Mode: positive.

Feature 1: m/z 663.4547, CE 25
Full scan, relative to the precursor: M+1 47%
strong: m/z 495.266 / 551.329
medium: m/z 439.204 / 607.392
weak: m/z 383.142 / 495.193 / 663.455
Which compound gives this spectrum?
Likely Tris(2,4-di-tert-butylphenyl)phosphate, CC(C)(C)c1ccc(OP(=O)(Oc2ccc(C(C)(C)C)cc2C(C)(C)C)Oc2ccc(C(C)(C)C)cc2C(C)(C)C)c(C(C)(C)C)c1 (C42H63O4P, [M+H]+). It comes off at 1101 s.

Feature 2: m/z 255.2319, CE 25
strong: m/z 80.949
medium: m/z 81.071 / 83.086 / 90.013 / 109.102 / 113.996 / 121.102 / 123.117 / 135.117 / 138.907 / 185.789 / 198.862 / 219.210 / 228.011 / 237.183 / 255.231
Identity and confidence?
Tentative composition C16H31O2+. A better scan would help confirm this. Some main peaks are unassigned, so the spectrum may be mixed. The spectrum may be mixed. It comes off at 1100 s.

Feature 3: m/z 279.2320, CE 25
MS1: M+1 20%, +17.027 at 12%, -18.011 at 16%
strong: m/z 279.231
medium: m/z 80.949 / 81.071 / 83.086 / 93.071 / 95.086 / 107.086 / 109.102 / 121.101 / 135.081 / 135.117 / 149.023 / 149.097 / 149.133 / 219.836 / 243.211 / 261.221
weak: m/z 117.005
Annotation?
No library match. No formula scored well. Neutral losses: 2 H2O to 243.211. Low-mass fragments fit 135.081 C9H11O+, 121.101 C9H13+, 109.102 C8H13+, 107.086 C8H11+, 95.086 C7H11+, 93.071 C7H9+, 83.086 C6H11+, 81.071 C6H9+. It comes off at 1104 s.

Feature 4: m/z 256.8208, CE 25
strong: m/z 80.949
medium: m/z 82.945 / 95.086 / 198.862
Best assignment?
Likely inorganic or metal-containing ion. A better scan would help confirm this. It comes off at 1102 s.

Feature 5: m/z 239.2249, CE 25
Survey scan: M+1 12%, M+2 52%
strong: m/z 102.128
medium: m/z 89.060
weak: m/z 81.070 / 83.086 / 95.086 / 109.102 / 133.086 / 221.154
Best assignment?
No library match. No formula scored well. Low-mass fragments fit 102.128 C6H16N+. It comes off at 1104 s.

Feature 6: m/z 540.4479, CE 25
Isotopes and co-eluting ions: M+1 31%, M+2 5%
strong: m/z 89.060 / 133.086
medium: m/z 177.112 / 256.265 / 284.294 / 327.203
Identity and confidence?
Composition C28H62NO8+; not identified further. A better scan would help confirm this. It comes off at 1104 s.

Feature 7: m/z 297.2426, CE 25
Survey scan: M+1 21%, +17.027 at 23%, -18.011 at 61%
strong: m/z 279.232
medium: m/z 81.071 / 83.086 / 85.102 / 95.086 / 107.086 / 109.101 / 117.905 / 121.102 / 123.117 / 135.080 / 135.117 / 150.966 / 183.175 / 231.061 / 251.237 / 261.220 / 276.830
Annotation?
Composition C18H33O3+; not identified further. It comes off at 1103 s.

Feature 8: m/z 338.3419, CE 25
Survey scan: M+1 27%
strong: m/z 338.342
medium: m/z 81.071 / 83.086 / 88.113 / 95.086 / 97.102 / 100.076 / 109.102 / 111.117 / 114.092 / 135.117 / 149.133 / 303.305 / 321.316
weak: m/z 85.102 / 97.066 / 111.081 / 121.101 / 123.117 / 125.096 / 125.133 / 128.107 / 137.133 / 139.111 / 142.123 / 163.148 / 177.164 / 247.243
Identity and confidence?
C22H44NO+; most likely C22H43NO as [M+H]+. No structure assigned. It comes off at 1101 s.

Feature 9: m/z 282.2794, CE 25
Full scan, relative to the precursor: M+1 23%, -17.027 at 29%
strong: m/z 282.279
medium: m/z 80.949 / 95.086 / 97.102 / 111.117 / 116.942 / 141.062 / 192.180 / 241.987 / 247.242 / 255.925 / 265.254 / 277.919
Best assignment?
Composition C18H36NO+; not identified further. A better scan would help confirm this. It comes off at 1100 s.

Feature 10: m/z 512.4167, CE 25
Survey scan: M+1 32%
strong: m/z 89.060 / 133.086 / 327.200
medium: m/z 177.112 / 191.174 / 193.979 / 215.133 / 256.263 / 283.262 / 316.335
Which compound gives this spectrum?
[M+NH4]+ of C26H54O8; a weak lead is Dodecylheptaglycol, CCCCCCCCCCCCOCCOCCOCCOCCOCCOCCOCCO or something close to it. Likely class: Organooxygen compounds. A better scan would help confirm this. It comes off at 1102 s.
Chance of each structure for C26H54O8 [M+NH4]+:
Dodecylheptaglycol, CCCCCCCCCCCCOCCOCCOCCOCCOCCOCCOCCO 0.68
other 0.32

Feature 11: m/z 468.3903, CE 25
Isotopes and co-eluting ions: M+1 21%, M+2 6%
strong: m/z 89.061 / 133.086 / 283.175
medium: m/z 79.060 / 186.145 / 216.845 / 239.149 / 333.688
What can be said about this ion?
C24H54NO7+; most likely C24H50O7 as [M+NH4]+. No structure assigned. A better scan would help confirm this. It comes off at 1101 s.
Chance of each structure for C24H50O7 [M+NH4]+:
Hexaethylene glycol monododecyl ether, CCCCCCCCCCCCOCCOCCOCCOCCOCCOCCO 0.26
other 0.74

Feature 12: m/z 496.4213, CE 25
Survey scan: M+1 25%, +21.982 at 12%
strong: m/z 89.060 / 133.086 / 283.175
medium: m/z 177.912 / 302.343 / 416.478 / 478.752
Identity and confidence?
Tentative composition C26H58NO7+. The call may need more than this one scan. It comes off at 1099 s.
Chance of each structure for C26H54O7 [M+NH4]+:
3,6,9,12,15,18-Hexaoxadotriacontan-1-ol, CCCCCCCCCCCCCCOCCOCCOCCOCCOCCOCCO 0.27
other 0.73

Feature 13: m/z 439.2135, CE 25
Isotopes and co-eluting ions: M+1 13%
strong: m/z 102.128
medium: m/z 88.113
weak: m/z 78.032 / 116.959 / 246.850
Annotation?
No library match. No formula scored well. Low-mass fragments fit 102.128 C6H16N+, 88.113 C5H14N+. It comes off at 1104 s.

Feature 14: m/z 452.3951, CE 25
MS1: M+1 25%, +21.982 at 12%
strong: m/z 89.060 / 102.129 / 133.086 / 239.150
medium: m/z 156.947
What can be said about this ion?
Tentative composition C24H54NO6+. It comes off at 1100 s.

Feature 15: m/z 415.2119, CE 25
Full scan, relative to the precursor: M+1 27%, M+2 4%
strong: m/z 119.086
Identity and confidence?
Tentative composition C24H31O6+. It comes off at 1103 s.
Chance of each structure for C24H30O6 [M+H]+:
Dimethyldibenzylidene sorbitol, Cc1ccc(C2OC3COC(c4ccc(C)c(C)c4)OC3C(C(O)CO)O2)cc1C 0.30
CCc1ccc(C2OC3COC(c4ccc(CC)cc4)OC3C(C(O)CO)O2)cc1 0.04
other 0.66

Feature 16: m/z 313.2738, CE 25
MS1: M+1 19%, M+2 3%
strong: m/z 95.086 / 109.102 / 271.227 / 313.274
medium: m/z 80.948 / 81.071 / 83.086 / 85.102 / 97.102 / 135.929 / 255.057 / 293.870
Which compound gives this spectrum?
Composition C19H37O3+; not identified further. It comes off at 1101 s.

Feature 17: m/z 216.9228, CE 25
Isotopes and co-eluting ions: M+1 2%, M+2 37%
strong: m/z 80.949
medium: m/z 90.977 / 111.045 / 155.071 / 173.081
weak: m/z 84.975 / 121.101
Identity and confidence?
Probably not a sample metabolite as such: salt cluster ion, C2H2O4ClNa4+. It comes off at 1102 s.

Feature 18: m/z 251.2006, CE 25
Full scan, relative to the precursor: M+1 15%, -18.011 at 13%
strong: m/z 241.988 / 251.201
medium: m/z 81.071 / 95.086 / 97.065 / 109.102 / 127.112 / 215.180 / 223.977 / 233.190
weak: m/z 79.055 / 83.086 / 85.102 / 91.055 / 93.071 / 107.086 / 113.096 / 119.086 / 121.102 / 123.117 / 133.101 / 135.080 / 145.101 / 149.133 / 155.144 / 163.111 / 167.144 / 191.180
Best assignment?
Composition C16H27O2+; not identified further. It comes off at 1105 s.

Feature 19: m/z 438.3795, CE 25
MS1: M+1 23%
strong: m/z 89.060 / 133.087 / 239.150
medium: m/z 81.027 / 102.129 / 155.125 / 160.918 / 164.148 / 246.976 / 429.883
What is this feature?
Tentative composition C23H52NO6+. Likely class: Organooxygen compounds. It comes off at 1099 s.

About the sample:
Sample origin: Homo sapiens
Instrument: Thermo Q Exactive Orbitrap
Run details: blank or medium control
Sample metadata: extract: methanol-chloroform lipid extraction; material: renal cancer cells; medium: DMEM with 10% fetal bovine serum; strain: RCC4; genotype: control shRNA (shNC); method: positive ion mode
Study: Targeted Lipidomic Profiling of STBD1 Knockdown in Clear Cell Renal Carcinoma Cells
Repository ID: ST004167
